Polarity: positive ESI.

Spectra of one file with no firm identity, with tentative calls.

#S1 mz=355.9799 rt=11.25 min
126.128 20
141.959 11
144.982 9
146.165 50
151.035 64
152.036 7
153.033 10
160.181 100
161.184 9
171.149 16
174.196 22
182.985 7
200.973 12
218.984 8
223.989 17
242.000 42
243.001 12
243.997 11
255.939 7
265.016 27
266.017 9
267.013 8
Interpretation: Low-mass fragments fit 146.165 C7H20N3+, 126.128 C8H16N+.

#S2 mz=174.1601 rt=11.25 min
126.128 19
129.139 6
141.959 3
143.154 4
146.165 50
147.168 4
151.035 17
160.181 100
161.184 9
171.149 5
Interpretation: The ion is C8H20N3O+. This scan alone may not settle the call. Some main peaks are unassigned, so the spectrum may be mixed.

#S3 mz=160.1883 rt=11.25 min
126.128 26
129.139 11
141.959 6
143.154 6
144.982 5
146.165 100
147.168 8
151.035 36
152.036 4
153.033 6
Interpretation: No confident match or formula.

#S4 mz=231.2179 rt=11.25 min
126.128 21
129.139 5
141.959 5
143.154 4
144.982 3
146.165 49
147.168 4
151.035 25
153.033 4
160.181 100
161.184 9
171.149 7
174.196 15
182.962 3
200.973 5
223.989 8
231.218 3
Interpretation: C11H27N4O+; most likely C11H26N4O as [M+H]+. No structure assigned. This scan alone may not settle the call. (p = 0.92).
Possible structures for C11H26N4O [M+H]+ (probability): NCCCCNCCCNC(=O)CCCN (in silico) (0.15); NCCCNCCCCNC(=O)CCCN (in silico) (0.03); something else (0.82)
Assigned peaks: 231.218: C11H27N4O+ (precursor); 174.196: C9H24N3+ (loss of C2H3NO); 171.149: C9H19N2O+ (loss of C2H8N2); 160.181: C8H22N3+ (loss of C3H5NO); 146.165: C7H20N3+ (loss of C4H7NO); 129.139: C7H17N2+; 126.128: C8H16N+

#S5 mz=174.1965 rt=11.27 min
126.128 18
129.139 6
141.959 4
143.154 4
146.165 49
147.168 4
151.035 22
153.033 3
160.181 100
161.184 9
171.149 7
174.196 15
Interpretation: Ion formula probably C9H24N3+. (p = 0.59).
Assigned peaks: 174.196: C9H24N3+ (precursor); 160.181: C8H22N3+ (loss of CH2); 146.165: C7H20N3+ (loss of C2H4); 129.139: C7H17N2+ (loss of C2H7N)

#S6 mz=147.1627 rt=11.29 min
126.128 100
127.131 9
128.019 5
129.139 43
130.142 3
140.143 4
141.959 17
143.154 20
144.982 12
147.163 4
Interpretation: Unknown.

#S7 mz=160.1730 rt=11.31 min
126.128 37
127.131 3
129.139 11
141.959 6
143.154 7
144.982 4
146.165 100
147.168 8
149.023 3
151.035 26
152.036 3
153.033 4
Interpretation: Unknown.

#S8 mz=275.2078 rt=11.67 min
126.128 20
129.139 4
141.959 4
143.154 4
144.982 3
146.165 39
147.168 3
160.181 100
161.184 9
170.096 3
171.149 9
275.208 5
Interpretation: C12H27N4O3+; most likely C12H26N4O3 as [M+H]+. No structure assigned. This scan alone may not settle the call. (p = 0.93).
Possible structures for C12H26N4O3 [M+H]+ (probability): NCCCCNCCCNC(=O)CCC(N)C(=O)O (in silico) (0.15); NCCCNCCCCNC(=O)CCC(N)C(=O)O (0.08); something else (0.77)
Assigned peaks: 275.208: C12H27N4O3+ (precursor); 171.149: C9H19N2O+; 160.181: C8H22N3+; 146.165: C7H20N3+; 129.139: C7H17N2+; 126.128: C8H16N+
